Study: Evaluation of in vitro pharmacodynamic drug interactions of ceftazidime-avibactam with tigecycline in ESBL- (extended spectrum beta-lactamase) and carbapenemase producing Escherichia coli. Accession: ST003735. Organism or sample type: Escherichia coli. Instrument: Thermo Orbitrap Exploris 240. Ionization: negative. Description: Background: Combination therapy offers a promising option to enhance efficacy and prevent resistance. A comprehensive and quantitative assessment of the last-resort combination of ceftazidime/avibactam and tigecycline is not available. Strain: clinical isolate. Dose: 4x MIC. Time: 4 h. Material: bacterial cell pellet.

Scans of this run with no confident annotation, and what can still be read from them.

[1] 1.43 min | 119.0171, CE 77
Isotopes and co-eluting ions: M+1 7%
# over 50%
76.970 [CHO2S- (C3H6 lost)],119.017 [C4H7O2S- precursor]
# 15 to 50%
60.975 [CHOS- (C3H6O lost)]
# up to 15%
59.967,65.015,92.026,94.981,101.007 [C4H5OS- (H2O lost)],101.924,117.002
Tentative composition C4H7O2S-. Confidence 0.51.

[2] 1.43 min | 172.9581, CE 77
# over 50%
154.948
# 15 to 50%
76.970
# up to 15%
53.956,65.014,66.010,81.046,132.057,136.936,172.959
Precursor loses H2O to 154.948. Candidate ion formulas, none certain: C5H2ClN2OS-, score 0.37. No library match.

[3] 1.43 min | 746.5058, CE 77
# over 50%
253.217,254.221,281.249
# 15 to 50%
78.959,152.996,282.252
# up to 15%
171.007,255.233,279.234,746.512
Tentative composition C40H74O10P-.

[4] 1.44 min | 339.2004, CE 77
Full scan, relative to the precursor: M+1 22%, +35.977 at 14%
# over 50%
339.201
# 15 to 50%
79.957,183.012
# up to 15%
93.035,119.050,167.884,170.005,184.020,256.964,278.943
Probably not a sample metabolite as such: calcium adduct ion, CaC13H35N2O3S-. Confidence 0.50.

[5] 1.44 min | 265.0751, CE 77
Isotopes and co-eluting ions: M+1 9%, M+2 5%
# over 50%
96.960 [HO4S- (C10H16O2 lost)]
# 15 to 50%
59.014 [C2H3O2-],79.957
Tentative composition C10H17O6S-. Confidence 0.72.

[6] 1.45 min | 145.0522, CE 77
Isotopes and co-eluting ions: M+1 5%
# over 50%
118.041 [C6H4N3- (HCN lost)]
# 15 to 50%
145.052 [C7H5N4- precursor]
# up to 15%
50.004,64.019 [C4H2N- (C3H3N3 lost)],65.015 [C3HN2- (C4H4N2 lost)],77.015 [C4HN2- (C3H4N2 lost)],91.031,101.060
C7H5N4-; most likely C7H6N4 as [M-H]-. No structure assigned. This scan alone may not settle the call. Confidence 0.92.

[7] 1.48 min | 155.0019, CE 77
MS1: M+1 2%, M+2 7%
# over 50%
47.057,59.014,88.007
Tentative composition C3H7O5S-. This scan alone may not settle the call.

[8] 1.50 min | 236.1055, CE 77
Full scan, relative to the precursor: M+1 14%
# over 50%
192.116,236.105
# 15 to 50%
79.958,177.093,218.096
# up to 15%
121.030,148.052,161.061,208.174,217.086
Precursor loses H2O to 218.096, CO2 to 192.116. No confident formula. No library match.

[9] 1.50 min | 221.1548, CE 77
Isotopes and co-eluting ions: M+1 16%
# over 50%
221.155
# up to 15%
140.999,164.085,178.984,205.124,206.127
Composition C14H21O2-; not identified further. Possibly formed in the source.

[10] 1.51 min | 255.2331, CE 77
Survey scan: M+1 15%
# over 50%
255.233 [C16H31O2- precursor]
# up to 15%
114.955,183.140 [C11H19O2- (C5H12 lost)]
Composition C16H31O2-; not identified further. This scan alone may not settle the call. Confidence 0.97.

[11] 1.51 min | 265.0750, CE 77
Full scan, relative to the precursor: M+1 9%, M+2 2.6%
# over 50%
96.960 [HO4S- (C10H16O2 lost)]
# 15 to 50%
59.014 [C2H3O2-],79.958
# up to 15%
58.904,95.953,191.836
Tentative composition C10H17O6S-. Confidence 0.72.

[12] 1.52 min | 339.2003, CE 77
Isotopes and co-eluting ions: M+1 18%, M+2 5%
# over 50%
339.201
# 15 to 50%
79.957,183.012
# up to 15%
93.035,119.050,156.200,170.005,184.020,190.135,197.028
Probably not a sample metabolite as such: calcium adduct ion, CaC13H35N2O3S-. Confidence 0.50.

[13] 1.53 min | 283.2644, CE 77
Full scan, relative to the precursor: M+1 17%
# over 50%
283.264 [C18H35O2- precursor]
# up to 15%
59.014 [C2H3O2-],88.872,183.139 [C11H19O2- (C7H16 lost)],234.855
C18H35O2-; most likely C18H36O2 as [M-H]-. No structure assigned. Confidence 0.71.
Ranked candidates for C18H36O2 [M-H]-: Palmityl acetate, CCCCCCCCCCCCCCCCOC(C)=O (28%) | something else (72%)

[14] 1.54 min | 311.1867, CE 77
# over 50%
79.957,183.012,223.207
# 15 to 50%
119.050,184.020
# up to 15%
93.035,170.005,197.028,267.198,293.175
C17H27O5-; most likely C17H28O5 as [M-H]-. No structure assigned. The spectrum may be mixed.

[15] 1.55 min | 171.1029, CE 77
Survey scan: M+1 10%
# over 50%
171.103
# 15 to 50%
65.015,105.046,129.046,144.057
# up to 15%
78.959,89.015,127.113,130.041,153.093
Tentative composition C9H15O3-.

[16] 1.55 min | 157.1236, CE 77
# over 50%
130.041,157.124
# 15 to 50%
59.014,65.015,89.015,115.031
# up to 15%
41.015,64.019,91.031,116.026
C9H17O2-; most likely C9H18O2 as [M-H]-. No structure assigned. The spectrum may be mixed.

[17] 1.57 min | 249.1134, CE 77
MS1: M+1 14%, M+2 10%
# over 50%
59.014 [C2H3O2- (C12H14O2 lost)],79.958
# 15 to 50%
134.038 [C8H6O2-•],163.077 [C10H11O2- (C4H6O2 lost)],169.099
# up to 15%
92.027 [C6H4O-•],161.062 [C10H9O2- (C4H8O2 lost)],163.094,249.114 [C14H17O4- precursor]
C14H17O4-; most likely C14H18O4 as [M-H]-. No structure assigned. Confidence 0.75.

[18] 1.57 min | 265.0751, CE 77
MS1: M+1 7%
# over 50%
59.014 [C2H3O2-],96.960 [HO4S- (C10H16O2 lost)]
# 15 to 50%
79.958
# up to 15%
78.959,85.030 [C4H5O2- (C6H12O4S lost)],90.010,90.128,95.953,248.012
Tentative composition C10H17O6S-. Confidence 0.72.

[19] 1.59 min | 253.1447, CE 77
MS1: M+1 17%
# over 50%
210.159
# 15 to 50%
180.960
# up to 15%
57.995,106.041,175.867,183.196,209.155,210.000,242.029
Tentative composition C14H21O4-. Some main peaks are unassigned, so the spectrum may be mixed.

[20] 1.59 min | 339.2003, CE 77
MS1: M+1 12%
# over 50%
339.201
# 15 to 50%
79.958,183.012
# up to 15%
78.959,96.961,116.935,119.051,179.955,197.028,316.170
Probably not a sample metabolite as such: calcium adduct ion, CaC13H35N2O3S-. Confidence 0.50.

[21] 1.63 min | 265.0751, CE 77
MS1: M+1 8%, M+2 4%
# over 50%
59.014 [C2H3O2-]
# 15 to 50%
96.960 [HO4S- (C10H16O2 lost)]
# up to 15%
79.958,107.051 [C7H7O- (C3H10O5S lost)],166.896,217.164
C10H17O6S-; most likely C10H18O6S as [M-H]-. No structure assigned. This scan alone may not settle the call. Confidence 0.72.

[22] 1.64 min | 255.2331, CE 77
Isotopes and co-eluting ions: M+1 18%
# over 50%
255.233 [C16H31O2- precursor]
# up to 15%
129.995,183.140 [C11H19O2- (C5H12 lost)]
Composition C16H31O2-; not identified further. This scan alone may not settle the call. Confidence 0.98.

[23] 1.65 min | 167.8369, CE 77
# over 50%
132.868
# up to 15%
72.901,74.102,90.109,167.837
Likely inorganic or metal-containing ion. Confidence 0.65.

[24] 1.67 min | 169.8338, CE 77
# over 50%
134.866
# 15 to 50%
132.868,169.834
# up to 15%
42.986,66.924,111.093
Likely inorganic or metal-containing ion. Confidence 0.65.

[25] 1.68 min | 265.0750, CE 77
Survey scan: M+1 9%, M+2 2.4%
# over 50%
59.014 [C2H3O2-]
# 15 to 50%
79.958,96.960 [HO4S- (C10H16O2 lost)]
# up to 15%
81.005,85.030 [C4H5O2- (C6H12O4S lost)]
C10H17O6S-; most likely C10H18O6S as [M-H]-. No structure assigned. This scan alone may not settle the call. Confidence 0.72.

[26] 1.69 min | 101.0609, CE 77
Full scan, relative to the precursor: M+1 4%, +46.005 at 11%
# over 50%
101.061 [C5H9O2- precursor]
# up to 15%
59.014 [C2H3O2- (C3H6 lost)],68.942,73.030 [C3H5O2- (C2H4 lost)]
C5H9O2-; most likely C5H10O2 as [M-H]-. No structure assigned. Confidence 0.88.
Ranked candidates for C5H10O2 [M-H]-: 2-methylcyclobutane-1,1-diol, CC1CCC1(O)O (40%) | Pivalic acid, CC(C)(C)C(=O)O (12%) | something else (48%)

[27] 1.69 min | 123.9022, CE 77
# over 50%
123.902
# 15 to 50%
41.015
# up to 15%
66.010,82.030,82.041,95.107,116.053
No confident formula. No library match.

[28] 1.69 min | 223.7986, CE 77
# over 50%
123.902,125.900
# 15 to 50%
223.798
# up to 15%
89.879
Likely inorganic or metal-containing ion. This scan alone may not settle the call. Confidence 0.78.

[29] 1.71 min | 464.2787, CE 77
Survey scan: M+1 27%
# over 50%
267.233 [C17H31O2- (C5H12NO5P lost)]
# up to 15%
78.959 [O3P-],127.080,355.961,367.700
Probably LPE 17:1, C22H44NO7P, as [M-H]-. Confidence 0.83.

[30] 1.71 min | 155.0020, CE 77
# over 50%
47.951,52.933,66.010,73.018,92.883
Tentative composition C3H7O5S-. This scan alone may not settle the call. Some main peaks are unassigned, so the spectrum may be mixed.
